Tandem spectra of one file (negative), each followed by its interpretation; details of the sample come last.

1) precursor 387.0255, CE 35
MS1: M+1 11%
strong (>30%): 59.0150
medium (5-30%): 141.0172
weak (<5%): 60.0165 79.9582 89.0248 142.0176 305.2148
Likely salt cluster ion: C10H15O10Na4-. Elutes at 6.1 min.

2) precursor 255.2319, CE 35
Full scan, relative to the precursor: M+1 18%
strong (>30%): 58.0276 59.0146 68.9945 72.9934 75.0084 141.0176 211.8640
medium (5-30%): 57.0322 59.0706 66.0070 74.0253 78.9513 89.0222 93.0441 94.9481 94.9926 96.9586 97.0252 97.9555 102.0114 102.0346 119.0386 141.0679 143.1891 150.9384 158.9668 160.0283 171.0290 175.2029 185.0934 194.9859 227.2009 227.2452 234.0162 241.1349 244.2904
Best ion formula, uncertain: C16H31O2-. Some main peaks are unassigned, so the spectrum may be mixed. Elutes at 6.2 min.

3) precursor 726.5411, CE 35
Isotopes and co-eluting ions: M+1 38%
strong (>30%): 279.2330
medium (5-30%): 280.2357 281.2451
weak (<5%): 141.0184 464.3154
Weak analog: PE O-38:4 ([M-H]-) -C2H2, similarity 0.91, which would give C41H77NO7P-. Elutes at 6.4 min.

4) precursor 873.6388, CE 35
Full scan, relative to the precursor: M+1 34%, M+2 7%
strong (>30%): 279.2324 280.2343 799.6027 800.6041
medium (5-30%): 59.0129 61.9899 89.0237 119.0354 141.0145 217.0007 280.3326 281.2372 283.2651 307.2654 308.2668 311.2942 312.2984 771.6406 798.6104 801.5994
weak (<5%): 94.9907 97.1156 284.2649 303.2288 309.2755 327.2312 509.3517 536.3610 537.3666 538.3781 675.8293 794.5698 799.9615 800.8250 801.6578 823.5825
The ion is C48H91NO10P-. What was isolated is the M+1 isotope of that ion. Elutes at 6.6 min.

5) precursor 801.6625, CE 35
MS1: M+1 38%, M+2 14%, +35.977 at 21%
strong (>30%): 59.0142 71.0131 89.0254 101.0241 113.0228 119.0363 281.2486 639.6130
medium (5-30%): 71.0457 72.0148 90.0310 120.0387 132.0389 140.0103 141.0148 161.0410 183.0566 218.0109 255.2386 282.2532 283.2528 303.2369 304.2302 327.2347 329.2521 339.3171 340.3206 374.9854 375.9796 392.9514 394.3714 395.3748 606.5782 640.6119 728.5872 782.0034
Precursor loses C6H10O5 to 639.6130. By mass alone: 71.0131 C3H3O2-, 59.0142 C2H3O2-. Elutes at 6.8 min.

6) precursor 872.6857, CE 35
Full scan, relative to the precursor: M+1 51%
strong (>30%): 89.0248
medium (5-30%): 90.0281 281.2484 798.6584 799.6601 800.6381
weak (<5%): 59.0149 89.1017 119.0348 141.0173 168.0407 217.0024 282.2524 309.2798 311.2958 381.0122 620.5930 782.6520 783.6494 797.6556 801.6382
Likely the lipid HexCer 41:1;O3 (C47H91NO9, [M+CH3COO]-). Elutes at 6.9 min.
Peak assignments: 800.6381 = C49H86NO7- (H8O4 lost); 799.6601 = C47H91O9- (C2H3NO2 lost); 281.2484 = C18H33O2-; 89.0248 = C3H5O3-

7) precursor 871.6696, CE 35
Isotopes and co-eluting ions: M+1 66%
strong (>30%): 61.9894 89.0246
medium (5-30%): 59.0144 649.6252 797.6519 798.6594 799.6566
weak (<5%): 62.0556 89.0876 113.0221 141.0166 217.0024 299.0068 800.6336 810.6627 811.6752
By mass alone: 89.0246 C3H5O3-, 59.0144 C2H3O2-. Elutes at 7.1 min.

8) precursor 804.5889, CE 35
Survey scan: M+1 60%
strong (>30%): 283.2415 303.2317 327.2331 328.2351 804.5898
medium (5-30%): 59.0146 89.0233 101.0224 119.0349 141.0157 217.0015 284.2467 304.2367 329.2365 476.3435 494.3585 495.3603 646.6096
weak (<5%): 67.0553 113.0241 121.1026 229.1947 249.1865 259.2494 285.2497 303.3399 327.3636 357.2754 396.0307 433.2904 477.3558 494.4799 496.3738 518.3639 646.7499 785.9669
C47H83NO7P-; most likely C47H84NO7P as [M-H]-. No structure assigned. Class: Glycerophospholipids. Elutes at 7.2 min.
Peak assignments: 804.5898 = precursor; 518.3639 = C27H53NO6P-; 494.3585 = C25H53NO6P-; 327.3636 = C22H47O-; 303.2317 = C20H31O2-; 283.2415 = C21H31-; 229.1947 = C17H25-; 119.0349 = C4H7O4-; 89.0233 = C3H5O3-; 59.0146 = C2H3O2-

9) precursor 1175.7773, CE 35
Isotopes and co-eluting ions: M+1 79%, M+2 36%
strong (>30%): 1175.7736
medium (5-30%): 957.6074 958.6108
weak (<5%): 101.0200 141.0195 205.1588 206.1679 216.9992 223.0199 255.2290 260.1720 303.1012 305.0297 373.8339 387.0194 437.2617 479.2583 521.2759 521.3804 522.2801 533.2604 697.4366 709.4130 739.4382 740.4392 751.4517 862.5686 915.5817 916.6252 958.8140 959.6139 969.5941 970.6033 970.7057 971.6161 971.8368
[M-H]- of C73H108O12; best candidate, uncertain: Antioxidant 1010, CC(C)(C)c1cc(CCC(=O)OCC(COC(=O)CCc2cc(C(C)(C)C)c(O)c(C(C)(C)C)c2)(COC(=O)CCc2cc(C(C)(C)C)c(O)c(C(C)(C)C)c2)COC(=O)CCc2cc(C(C)(C)C)c(O)c(C(C)(C)C)c2)cc(C(C)(C)C)c1O. Elutes at 7.2 min.
Chance of each structure for C73H108O12 [M-H]-: Antioxidant 1010, CC(C)(C)c1cc(CCC(=O)OCC(COC(=O)CCc2cc(C(C)(C)C)c(O)c(C(C)(C)C)c2)(COC(=O)CCc2cc(C(C)(C)C)c(O)c(C(C)(C)C)c2)COC(=O)CCc2cc(C(C)(C)C)c(O)c(C(C)(C)C)c2)cc(C(C)(C)C)c1O (58%); CC(C)(C)c1cc(CCC(=O)OCC(COC(=O)CCc2cc(C(C)(C)C)c(O)c(C(C)(C)C)c2)(COC(=O)CCc2ccc(C(C)(C)C)c(O)c2C(C)(C)C)COC(=O)CCc2ccc(C(C)(C)C)c(O)c2C(C)(C)C)cc(C(C)(C)C)c1O (8%); CC(C)Cc1cc(CCC(=O)OCC(COC(=O)CCc2cc(CC(C)C)c(O)c(CC(C)C)c2)(COC(=O)CCc2cc(C(C)(C)C)c(O)c(C(C)(C)C)c2)COC(=O)CCc2cc(C(C)(C)C)c(O)c(C(C)(C)C)c2)cc(CC(C)C)c1O (4%); something else (30%)
Peak assignments: 1175.7736 = precursor; 971.6161 = C59H87O11-; 957.6074 = C58H85O11-; 915.5817 = C59H79O8-; 751.4517 = C48H63O7-; 697.4366 = C41H61O9-; 479.2583 = C33H35O3-; 305.0297 = C14H9O8-; 303.1012 = C20H15O3-; 216.9992 = C7H5O8-; 205.1588 = C14H21O-

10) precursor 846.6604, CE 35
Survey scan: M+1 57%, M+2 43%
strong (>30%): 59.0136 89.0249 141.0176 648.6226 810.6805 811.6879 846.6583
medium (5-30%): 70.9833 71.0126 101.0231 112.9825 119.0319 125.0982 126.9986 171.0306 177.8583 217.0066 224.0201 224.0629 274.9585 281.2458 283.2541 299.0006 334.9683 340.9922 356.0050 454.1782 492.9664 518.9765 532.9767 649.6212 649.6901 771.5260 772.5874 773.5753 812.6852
Likely the lipid HexCer 42:1;O2 (C48H93NO8, [M+Cl]-). This ion alone may not settle the call. Elutes at 7.6 min.
Peak assignments: 846.6583 = precursor; 810.6805 = C48H92NO8- (HCl lost); 773.5753 = C44H82ClO8- (C4H11N lost); 772.5874 = C44H83ClNO7- (C4H10O lost); 649.6901 = C44H89O2- (C4H4ClNO6 lost); 648.6226 = C43H83ClN- (C5H10O8 lost); 281.2458 = C18H33O2-; 217.0066 = C12H6ClO2-; 171.0306 = C7H7O5-; 125.0982 = C8H13O-; 101.0231 = C4H5O3-; 89.0249 = C3H5O3-; 71.0126 = C3H3O2-; 59.0136 = C2H3O2-

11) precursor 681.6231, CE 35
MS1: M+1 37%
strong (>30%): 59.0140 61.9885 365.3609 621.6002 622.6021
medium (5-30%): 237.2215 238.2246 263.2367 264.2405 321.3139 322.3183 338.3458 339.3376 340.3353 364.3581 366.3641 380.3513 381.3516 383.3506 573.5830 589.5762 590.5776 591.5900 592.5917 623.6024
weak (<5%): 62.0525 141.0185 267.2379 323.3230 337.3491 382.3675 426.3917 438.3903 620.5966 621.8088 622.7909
The ion is C42H82NO5-. What was isolated is the M+1 isotope of that ion. Elutes at 7.8 min.

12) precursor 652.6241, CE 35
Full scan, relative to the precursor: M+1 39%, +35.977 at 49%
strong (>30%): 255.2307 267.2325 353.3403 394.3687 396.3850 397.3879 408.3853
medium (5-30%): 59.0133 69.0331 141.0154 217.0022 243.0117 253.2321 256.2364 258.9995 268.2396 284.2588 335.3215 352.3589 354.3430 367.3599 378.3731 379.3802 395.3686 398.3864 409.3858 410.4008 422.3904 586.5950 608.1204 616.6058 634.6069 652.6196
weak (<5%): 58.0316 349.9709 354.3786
Tentatively the lipid Cer 41:0;O3 (C41H83NO4, [M-H]-). Elutes at 7.8 min.
Peak assignments: 652.6196 = precursor; 616.6058 = C41H78NO2- (2 H2O lost); 586.5950 = C40H76NO- (CH6O3 lost); 410.4008 = C26H52NO2-; 408.3853 = C26H50NO2-; 396.3850 = C25H50NO2-; 394.3687 = C25H48NO2-; 378.3731 = C25H48NO-; 367.3599 = C24H47O2-; 353.3403 = C23H45O2-; 352.3589 = C23H46NO-; 284.2588 = C17H34NO2-; 267.2325 = C17H31O2-; 255.2307 = C16H31O2-; 69.0331 = C4H5O-; 59.0133 = C2H3O2-

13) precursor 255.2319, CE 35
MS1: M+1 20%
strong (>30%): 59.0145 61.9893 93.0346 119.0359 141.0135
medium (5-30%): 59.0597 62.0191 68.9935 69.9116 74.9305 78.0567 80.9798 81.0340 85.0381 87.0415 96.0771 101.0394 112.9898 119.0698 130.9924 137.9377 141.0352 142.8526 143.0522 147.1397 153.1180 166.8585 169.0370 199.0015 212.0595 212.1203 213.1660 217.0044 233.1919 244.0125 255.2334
Best ion formula, uncertain: C16H31O2-. Possibly formed in the source. Some main peaks are unassigned, so the spectrum may be mixed. Elutes at 7.9 min.

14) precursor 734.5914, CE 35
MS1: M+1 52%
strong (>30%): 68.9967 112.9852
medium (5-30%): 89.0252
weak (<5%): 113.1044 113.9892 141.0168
Tentatively the lipid Cer 40:1;O2 (C40H79NO3, [M+CF3COO]-). This ion alone may not settle the call. Elutes at 7.9 min.
Peak assignments: 112.9852 = C2F3O2-; 89.0252 = C3H5O3-

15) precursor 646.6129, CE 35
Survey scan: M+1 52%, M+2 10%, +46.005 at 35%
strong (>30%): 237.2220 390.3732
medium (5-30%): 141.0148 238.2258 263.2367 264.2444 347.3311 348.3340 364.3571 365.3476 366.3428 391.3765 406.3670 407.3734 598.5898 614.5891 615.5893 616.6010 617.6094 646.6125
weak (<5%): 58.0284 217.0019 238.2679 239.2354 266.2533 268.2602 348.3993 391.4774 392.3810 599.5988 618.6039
Likely the lipid Cer 42:2;O2 (C42H81NO3, [M-H]-). This ion alone may not settle the call. Elutes at 7.9 min.
Peak assignments: 646.6125 = precursor; 616.6010 = C41H78NO2- (CH2O lost); 614.5891 = C41H76NO2- (CH4O lost); 598.5898 = C41H76NO- (CH4O2 lost); 406.3670 = C26H48NO2-; 390.3732 = C26H48NO-; 364.3571 = C24H46NO-; 347.3311 = C24H43O-; 263.2367 = C18H31O-; 237.2220 = C16H29O-

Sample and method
Instrument: Agilent 6530 QTOF
Method: lipidomics, negative mode, reversed phase C18, Agilent 6530 QTOF
Run type: pooled QC
Sample: chromatography: Reversed phase; Agilent ZORBAX Eclipse Plus C18 (50 x 2.1mm,1.8um); material: Blood (serum); sample source: Serum
Study: A multi-omic census reveals obesity-associated microRNA miR-let-7 as novel instigator of adipose mitochondrial dysfunction and of intergenerational metabolic decline.
Accession: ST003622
